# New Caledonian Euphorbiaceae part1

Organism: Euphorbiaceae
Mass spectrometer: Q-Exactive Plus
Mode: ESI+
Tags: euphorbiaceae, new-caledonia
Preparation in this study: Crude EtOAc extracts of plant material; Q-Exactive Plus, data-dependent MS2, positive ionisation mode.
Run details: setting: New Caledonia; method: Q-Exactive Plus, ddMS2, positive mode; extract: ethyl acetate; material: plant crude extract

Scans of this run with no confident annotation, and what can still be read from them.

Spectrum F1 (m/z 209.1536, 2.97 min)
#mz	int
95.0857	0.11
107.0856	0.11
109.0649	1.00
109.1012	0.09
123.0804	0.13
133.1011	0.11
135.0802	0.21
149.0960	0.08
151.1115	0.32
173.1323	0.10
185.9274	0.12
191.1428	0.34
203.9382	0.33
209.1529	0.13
Small ions: 109.1012 C8H13+, 109.0649 C7H9O+, 107.0856 C8H11+, 95.0857 C7H11+. No formula scored well. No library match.

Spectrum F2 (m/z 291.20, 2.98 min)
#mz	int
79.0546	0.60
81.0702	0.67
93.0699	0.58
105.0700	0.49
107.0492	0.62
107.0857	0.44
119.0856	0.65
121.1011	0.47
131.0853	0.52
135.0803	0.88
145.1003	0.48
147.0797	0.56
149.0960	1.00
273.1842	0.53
Small ions: 81.0702 C6H9+, 79.0546 C6H7+. No formula scored well. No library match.

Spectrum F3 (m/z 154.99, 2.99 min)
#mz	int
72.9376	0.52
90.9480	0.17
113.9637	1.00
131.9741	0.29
Reads as inorganic or metal-containing ion. (p = 0.80)

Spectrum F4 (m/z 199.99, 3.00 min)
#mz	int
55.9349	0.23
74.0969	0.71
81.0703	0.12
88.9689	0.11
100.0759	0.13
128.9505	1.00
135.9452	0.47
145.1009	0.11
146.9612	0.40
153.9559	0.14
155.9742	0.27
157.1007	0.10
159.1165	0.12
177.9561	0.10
Reads as iron adduct ion (FeC4H13O3Cl+). (p = 0.94)

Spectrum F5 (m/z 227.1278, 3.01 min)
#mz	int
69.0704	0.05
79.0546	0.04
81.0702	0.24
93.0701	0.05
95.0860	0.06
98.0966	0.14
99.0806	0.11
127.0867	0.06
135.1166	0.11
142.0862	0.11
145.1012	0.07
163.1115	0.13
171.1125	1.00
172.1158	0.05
Small ions: 99.0806 C6H11O+, 98.0966 C6H12N+, 95.0860 C7H11+, 81.0702 C6H9+. No formula scored well. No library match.

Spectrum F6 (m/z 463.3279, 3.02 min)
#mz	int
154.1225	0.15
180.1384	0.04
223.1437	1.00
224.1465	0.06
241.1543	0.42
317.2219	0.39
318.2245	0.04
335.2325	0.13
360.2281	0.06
No formula scored well. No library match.

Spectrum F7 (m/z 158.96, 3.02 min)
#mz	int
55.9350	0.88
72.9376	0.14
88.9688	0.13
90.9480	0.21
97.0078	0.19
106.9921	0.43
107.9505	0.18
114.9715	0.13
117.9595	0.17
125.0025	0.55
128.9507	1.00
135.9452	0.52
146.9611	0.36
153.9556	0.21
Reads as inorganic or metal-containing ion. (p = 0.80)

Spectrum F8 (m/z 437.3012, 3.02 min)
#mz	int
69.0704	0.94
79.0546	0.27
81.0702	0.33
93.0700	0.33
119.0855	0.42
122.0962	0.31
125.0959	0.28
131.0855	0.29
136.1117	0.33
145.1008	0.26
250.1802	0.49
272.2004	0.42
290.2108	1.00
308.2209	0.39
Small ions: 145.1008 C11H13+, 136.1117 C9H14N+, 131.0855 C10H11+, 122.0962 C8H12N+, 119.0855 C9H11+, 93.0700 C7H9+, 81.0702 C6H9+, 79.0546 C6H7+, 69.0704 C5H9+. No formula scored well. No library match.
